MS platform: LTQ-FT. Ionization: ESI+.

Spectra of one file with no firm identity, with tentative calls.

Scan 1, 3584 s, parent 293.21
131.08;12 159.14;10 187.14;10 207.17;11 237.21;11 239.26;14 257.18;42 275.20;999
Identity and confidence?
The ion is C18H29O3+.

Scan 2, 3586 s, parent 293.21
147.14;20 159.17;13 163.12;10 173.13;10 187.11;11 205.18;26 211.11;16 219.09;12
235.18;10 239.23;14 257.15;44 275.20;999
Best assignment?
Tentative composition C18H29O3+. A better scan would help confirm this.

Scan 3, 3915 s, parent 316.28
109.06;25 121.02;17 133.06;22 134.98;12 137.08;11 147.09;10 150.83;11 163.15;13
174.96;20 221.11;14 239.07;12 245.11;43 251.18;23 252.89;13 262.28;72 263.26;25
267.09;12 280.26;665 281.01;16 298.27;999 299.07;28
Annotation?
Tentative composition C18H38NO3+. (p = 0.68)
